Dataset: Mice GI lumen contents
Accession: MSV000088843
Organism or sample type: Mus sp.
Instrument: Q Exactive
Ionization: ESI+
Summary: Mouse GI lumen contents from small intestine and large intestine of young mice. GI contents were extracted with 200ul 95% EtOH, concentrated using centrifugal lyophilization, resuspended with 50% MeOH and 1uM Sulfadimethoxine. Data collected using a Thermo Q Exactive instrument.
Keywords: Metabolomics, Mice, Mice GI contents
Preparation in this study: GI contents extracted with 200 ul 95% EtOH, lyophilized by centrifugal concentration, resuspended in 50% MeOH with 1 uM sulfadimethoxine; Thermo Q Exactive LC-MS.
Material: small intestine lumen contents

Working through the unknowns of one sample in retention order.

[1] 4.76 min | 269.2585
strong (>30%): 73.0398 [C2H5N2O+ loss of C14H28] 269.2583 [C16H33N2O+ (precursor)]
medium (5-30%): 57.0703 [C4H9+] 61.0400 69.0700 [C5H9+] 71.0858 [C5H11+ loss of C11H22N2O] 83.0856 [C6H11+ loss of C10H22N2O] 91.8919 97.1011 [C7H13+ loss of C9H20N2O] 134.0963 [C9H12N+ loss of C7H21NO] 139.0750 226.2527 [C15H32N+ loss of HNCO]
weak (<5%): 55.0547 [C4H7+] 94.0505 159.8497 198.8188 225.8819 228.9709
Call: Likely formula C16H32N2O ([M+H]+, ion C16H33N2O+).

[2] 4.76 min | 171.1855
strong (>30%): 100.1120 [C6H14N+ loss of C4H9N]
medium (5-30%): 72.0810 [C4H10N+ loss of C6H13N] 88.9525 101.1154 113.1073 [C6H13N2+ loss of C4H10] 128.1434 [C8H18N+ loss of C2H5N] 142.1465 171.1854 [C10H23N2+ (precursor)]
weak (<5%): 89.0709
Call: Likely formula C10H22N2 ([M+H]+, ion C10H23N2+).
Structure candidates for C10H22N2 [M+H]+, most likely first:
- N,N,N',N'-tetraethylethene-1,2-diamine, CCN(C=CN(CC)CC)CC: 0.17
- other: 0.83

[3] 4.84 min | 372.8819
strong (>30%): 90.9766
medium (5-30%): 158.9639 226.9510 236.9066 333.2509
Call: Likely inorganic or metal-containing ion.

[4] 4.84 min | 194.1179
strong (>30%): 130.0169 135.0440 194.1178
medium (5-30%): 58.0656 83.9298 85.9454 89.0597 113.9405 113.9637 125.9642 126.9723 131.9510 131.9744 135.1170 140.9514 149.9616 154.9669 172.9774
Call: The ion is C11H16NO2+. A better scan would help confirm this.

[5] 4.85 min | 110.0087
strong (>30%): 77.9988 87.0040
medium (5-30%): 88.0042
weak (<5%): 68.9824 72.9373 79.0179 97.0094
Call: Probably not a sample metabolite as such: magnesium adduct ion, MgC3H4NO2+.

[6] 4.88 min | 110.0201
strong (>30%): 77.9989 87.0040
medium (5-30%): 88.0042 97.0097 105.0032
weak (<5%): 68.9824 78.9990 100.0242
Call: Probably not a sample metabolite as such: magnesium adduct ion, MgC2H4N3O+.

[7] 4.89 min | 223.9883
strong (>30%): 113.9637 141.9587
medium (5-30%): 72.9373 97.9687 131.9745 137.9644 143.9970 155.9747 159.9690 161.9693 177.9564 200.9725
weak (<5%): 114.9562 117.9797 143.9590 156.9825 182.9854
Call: Likely inorganic or metal-containing ion.

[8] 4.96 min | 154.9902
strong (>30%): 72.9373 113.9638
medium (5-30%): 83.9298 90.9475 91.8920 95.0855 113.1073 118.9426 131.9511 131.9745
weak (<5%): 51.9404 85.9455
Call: Likely inorganic or metal-containing ion.

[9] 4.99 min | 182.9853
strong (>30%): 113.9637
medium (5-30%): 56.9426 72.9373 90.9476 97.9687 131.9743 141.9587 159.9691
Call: Likely inorganic or metal-containing ion.

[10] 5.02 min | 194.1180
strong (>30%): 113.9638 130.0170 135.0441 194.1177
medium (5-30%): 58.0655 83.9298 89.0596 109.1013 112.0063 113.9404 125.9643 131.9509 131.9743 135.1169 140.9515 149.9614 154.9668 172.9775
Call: Tentative composition C11H16NO2+. A better scan would help confirm this.

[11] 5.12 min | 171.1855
strong (>30%): 100.1120 [C6H14N+ loss of C4H9N]
medium (5-30%): 72.0810 [C4H10N+ loss of C6H13N] 88.9525 101.1154 113.1073 [C6H13N2+ loss of C4H10] 128.1434 [C8H18N+ loss of C2H5N] 142.1465 171.1855 [C10H23N2+ (precursor)]
weak (<5%): 86.0965 [C5H12N+ loss of C5H11N]
Call: Likely formula C10H22N2 ([M+H]+, ion C10H23N2+).
Structure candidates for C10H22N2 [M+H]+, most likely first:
- N,N,N',N'-tetraethylethene-1,2-diamine, CCN(C=CN(CC)CC)CC: 0.17
- other: 0.83

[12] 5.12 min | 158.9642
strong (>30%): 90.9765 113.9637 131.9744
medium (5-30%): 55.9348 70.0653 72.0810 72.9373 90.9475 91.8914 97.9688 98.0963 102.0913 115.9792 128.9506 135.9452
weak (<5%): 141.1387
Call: Likely inorganic or metal-containing ion.

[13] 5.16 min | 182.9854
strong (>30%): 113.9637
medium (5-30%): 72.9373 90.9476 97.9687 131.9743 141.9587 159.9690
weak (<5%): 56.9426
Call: Likely inorganic or metal-containing ion.

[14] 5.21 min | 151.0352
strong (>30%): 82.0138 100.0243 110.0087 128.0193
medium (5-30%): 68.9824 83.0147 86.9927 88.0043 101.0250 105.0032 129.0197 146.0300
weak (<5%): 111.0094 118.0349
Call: Probably not a sample metabolite as such: magnesium adduct ion, MgC5H7N2O2+.

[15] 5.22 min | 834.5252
strong (>30%): 120.9662 207.9983 [C3H8NNaO6P+]
medium (5-30%): 67.0545 [C5H7+] 95.0855 [C7H11+] 110.0211 [C3H5NNaO2+] 167.9146 184.0736 277.9383 295.0545 323.0900 337.2993 349.7480 407.0655 445.9880 504.6776 598.7517
weak (<5%): 58.9903
Call: Probably PS 38:4, C44H78NO10P, as [M+Na]+.

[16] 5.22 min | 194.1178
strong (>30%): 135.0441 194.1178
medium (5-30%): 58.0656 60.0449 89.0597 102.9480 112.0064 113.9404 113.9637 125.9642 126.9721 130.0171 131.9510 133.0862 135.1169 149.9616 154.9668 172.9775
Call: The ion is C11H16NO2+. A better scan would help confirm this.

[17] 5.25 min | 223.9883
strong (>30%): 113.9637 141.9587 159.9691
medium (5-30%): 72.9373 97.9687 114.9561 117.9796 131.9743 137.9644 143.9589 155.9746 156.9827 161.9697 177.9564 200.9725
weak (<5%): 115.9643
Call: Likely inorganic or metal-containing ion.

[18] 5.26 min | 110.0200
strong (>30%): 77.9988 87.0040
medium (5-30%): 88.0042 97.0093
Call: Probably not a sample metabolite as such: magnesium adduct ion, MgC2H4N3O+.

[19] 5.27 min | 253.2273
strong (>30%): 253.2271 [C15H29N2O+ (precursor)]
medium (5-30%): 140.1071 [C8H14NO+ loss of C7H15N] 169.1333 [C9H17N2O+ loss of C6H12] 210.2214 [C14H28N+ loss of HNCO]
weak (<5%): 90.9765 95.0853 [C7H11+ loss of C8H18N2O] 154.1588 [C10H20N+ loss of C5H9NO] 159.0026 174.1744 180.1322 193.1950 [C14H25+ loss of CH4N2O] 206.0916
Call: Tentative composition C15H29N2O+.

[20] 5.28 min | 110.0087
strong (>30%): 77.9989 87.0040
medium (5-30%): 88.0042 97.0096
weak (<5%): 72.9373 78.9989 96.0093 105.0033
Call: Probably not a sample metabolite as such: magnesium adduct ion, MgC3H4NO2+.

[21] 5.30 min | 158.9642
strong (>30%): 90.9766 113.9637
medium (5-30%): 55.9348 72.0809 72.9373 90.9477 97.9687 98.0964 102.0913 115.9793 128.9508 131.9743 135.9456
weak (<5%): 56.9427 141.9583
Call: Likely inorganic or metal-containing ion.

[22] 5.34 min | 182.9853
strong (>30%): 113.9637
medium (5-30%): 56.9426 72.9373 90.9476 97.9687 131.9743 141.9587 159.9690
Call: Likely inorganic or metal-containing ion.

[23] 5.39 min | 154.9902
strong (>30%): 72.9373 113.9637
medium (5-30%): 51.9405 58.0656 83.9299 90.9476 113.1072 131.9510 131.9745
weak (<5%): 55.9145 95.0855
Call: Likely inorganic or metal-containing ion.

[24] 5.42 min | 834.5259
strong (>30%): 120.9661 207.9980 [C3H8NNaO6P+]
medium (5-30%): 57.0704 [C4H9+] 67.0545 [C5H7+] 86.0965 [C5H12N+] 91.0543 [C7H7+] 93.0696 [C7H9+] 107.0857 [C8H11+] 110.0212 [C3H5NNaO2+] 146.9817 [C2H5NaO4P+] 184.0735 242.9977 316.3029 387.1220 400.3828 459.6917 471.8293 530.1249
Call: Likely formula C44H78NO10P ([M+Na]+, ion C44H78NNaO10P+). Class: Glycerophospholipids.

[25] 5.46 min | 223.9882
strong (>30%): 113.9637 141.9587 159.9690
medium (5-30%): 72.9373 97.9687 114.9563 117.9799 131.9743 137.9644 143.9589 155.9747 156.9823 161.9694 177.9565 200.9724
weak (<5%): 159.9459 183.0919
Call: Likely inorganic or metal-containing ion.
